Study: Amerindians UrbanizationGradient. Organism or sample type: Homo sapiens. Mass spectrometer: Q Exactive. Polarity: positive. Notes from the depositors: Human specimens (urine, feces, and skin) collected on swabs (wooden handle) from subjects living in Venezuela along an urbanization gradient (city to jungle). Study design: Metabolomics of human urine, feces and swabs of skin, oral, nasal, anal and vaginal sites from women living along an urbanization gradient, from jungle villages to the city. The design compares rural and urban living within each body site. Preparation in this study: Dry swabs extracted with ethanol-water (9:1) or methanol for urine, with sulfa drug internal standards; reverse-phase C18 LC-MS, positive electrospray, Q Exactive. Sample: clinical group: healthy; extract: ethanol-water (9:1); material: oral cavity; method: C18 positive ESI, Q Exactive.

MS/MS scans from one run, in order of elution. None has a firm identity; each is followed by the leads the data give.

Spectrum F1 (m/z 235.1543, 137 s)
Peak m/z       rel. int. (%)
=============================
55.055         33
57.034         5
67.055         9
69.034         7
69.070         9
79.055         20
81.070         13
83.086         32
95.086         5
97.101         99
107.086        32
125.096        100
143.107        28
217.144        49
Tentatively the lipid MG 8:0;O (C11H22O5, [M+H]+).
Peaks:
- 55.055 C4H7+
- 57.034 C3H5O+
- 67.055 C5H7+
- 69.034 C4H5O+
- 69.070 C5H9+
- 79.055 C6H7+
- 81.070 C6H9+
- 83.086 C6H11+
- 95.086 C7H11+
- 97.101 C7H13+
- 107.086 C8H11+
- 143.107 C8H15O2+ (C3H8O3 lost)
- 217.144 C11H21O4+ (H2O lost)

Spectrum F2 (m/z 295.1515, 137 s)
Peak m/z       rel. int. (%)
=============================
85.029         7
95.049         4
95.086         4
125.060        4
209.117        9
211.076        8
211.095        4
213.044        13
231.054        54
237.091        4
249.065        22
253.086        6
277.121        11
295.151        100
Ion formula probably C14H24NaO5+. This scan alone may not settle the call.

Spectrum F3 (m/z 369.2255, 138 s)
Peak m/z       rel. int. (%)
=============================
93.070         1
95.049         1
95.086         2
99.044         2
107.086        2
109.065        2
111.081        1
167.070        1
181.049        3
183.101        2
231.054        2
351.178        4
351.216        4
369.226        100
C18H34NaO6+; most likely C18H34O6 as [M+Na]+. No structure assigned. This scan alone may not settle the call.
Peaks:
- 93.070 C7H9+
- 95.049 C6H7O+
- 95.086 C7H11+
- 99.044 C5H7O2+
- 107.086 C8H11+
- 109.065 C7H9O+
- 111.081 C7H11O+
- 167.070 C9H11O3+
- 183.101 C10H15O3+
- 351.216 C18H32NaO5+ (H2O lost)
- 369.226 precursor

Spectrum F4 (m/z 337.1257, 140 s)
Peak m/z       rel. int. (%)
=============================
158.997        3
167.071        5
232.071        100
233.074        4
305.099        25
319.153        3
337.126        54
C15H22NaO7+; most likely C15H22O7 as [M+Na]+. No structure assigned.
Peaks:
- 167.071 C9H11O3+
- 232.071 C11H13NaO4+•
- 305.099 C14H18NaO6+ (CH4O lost)
- 337.126 precursor
Ranked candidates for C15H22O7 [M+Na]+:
- COc1cc(C=CCO)cc(OC)c1OC(CO)C(O)CO (in silico): 0.18
- something else: 0.82

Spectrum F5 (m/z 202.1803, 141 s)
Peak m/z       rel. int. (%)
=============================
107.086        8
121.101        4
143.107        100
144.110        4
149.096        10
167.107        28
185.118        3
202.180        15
Likely Hexanoylcholine, CCCCCC(=O)OCC[N+](C)(C)C (C11H24NO2, [M]+). Class: Organonitrogen compounds.
Peaks:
- 107.086 C8H11+ (C3H13NO2 lost)
- 143.107 C8H15O2+ (piece *CCOC(=O)CCCCC)
- 202.180 precursor
Ranked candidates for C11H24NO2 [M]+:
- Hexanoylcholine, CCCCCC(=O)OCC[N+](C)(C)C: 0.72
- something else: 0.28

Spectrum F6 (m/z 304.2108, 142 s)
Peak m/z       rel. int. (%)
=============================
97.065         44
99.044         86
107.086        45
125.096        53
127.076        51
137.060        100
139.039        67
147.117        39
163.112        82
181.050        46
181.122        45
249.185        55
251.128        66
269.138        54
Ion formula probably C15H30NO5+. This scan alone may not settle the call.
Peaks:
- 97.065 C6H9O+
- 99.044 C5H7O2+
- 107.086 C8H11+
- 127.076 C7H11O2+
- 137.060 C8H9O2+
- 139.039 C7H7O3+
- 147.117 C11H15+
- 163.112 C11H15O+

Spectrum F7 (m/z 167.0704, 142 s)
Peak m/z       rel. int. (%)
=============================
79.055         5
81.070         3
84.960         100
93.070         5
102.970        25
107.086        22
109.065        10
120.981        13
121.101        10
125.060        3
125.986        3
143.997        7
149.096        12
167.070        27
C9H11O3+; most likely C9H10O3 as [M+H]+. No structure assigned. Some main peaks are unassigned, so the spectrum may be mixed.

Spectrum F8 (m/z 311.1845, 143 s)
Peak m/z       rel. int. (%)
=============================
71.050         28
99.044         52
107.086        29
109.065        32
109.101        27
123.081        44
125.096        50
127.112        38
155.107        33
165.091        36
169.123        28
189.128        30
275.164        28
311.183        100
Losses from the precursor: 2 H2O to 275.164. Tentative formulas, best first: C17H27O5+ (96% of fragment height). Under C17H27O5+: assigned ions: 275.164 C17H23O3+, 189.128 C13H17O+, 169.123 C10H17O2+, 165.091 C10H13O2+, 155.107 C9H15O2+, 127.112 C8H15O+, 109.101 C8H13+, 109.065 C7H9O+, 107.086 C8H11+, 99.044 C5H7O2+, 71.050 C4H7O+.

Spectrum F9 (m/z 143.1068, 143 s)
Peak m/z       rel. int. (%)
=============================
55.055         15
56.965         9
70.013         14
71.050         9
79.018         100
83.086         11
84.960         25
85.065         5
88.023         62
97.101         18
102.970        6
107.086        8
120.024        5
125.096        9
C8H15O2+; most likely C8H14O2 as [M+H]+. No structure assigned. Some main peaks are unassigned, so the spectrum may be mixed.

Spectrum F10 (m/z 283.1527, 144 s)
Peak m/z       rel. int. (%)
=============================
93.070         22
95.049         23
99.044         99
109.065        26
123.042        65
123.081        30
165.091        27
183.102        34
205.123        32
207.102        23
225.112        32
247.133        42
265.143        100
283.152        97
Losses from the precursor: H2O to 265.143, 2 H2O to 247.133. Fragments with one fitting formula: 109.065 C7H9O+, 99.044 C5H7O2+, 95.049 C6H7O+, 93.070 C7H9+.

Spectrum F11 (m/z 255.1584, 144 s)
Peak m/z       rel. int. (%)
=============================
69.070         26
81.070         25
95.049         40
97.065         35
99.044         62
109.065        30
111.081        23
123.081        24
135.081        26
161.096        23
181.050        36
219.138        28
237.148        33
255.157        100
Losses from the precursor: H2O to 237.148, 2 H2O to 219.138. Fragments with one fitting formula: 99.044 C5H7O2+, 97.065 C6H9O+, 81.070 C6H9+, 69.070 C5H9+.

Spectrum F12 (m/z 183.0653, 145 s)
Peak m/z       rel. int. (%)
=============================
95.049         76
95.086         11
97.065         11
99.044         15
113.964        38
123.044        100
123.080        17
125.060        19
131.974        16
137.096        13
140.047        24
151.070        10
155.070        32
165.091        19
Tentatively Syringaldehyde, COc1cc(C=O)cc(OC)c1O or a related isomer (C9H10O4, [M+H]+). Class: Phenols.
Peaks:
- 95.049 C6H7O+ (C3H4O3 lost)
- 95.086 C7H11+ (C2O4 lost)
- 97.065 C6H9O+ (C3H2O3 lost)
- 99.044 C5H7O2+ (C4H4O2 lost)
- 123.044 C7H7O2+ (C2H4O2 lost)
- 125.060 C7H9O2+ (C2H2O2 lost)
- 140.047 C7H8O3+•
- 155.070 C8H11O3+ (CO lost)
Ranked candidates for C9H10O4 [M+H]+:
- Syringaldehyde, COc1cc(C=O)cc(OC)c1O: 0.10
- something else: 0.90

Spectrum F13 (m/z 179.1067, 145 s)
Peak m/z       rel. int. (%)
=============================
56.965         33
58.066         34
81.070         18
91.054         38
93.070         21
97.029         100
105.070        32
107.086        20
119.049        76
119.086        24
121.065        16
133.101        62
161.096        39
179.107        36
C11H15O2+; most likely C11H14O2 as [M+H]+. No structure assigned.
Peaks:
- 81.070 C6H9+ (C5H6O2 lost)
- 91.054 C7H7+ (C4H8O2 lost)
- 93.070 C7H9+ (C4H6O2 lost)
- 97.029 C5H5O2+ (C6H10 lost)
- 105.070 C8H9+ (C3H6O2 lost)
- 107.086 C8H11+ (C3H4O2 lost)
- 119.049 C8H7O+ (C3H8O lost)
- 119.086 C9H11+ (C2H4O2 lost)
- 121.065 C8H9O+ (C3H6O lost)
- 161.096 C11H13O+ (H2O lost)
- 179.107 precursor

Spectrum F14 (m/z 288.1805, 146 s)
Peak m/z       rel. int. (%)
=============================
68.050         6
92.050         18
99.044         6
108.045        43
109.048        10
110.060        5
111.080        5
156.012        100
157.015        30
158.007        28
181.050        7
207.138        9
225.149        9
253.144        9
Ion formula probably C14H26NO5+. This scan alone may not settle the call.

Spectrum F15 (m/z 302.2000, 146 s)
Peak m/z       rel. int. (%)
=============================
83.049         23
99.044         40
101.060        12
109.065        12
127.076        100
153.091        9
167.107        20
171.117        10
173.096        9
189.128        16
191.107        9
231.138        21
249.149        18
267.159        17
Fragments with one fitting formula: 109.065 C7H9O+, 101.060 C5H9O2+, 99.044 C5H7O2+, 83.049 C5H7O+.
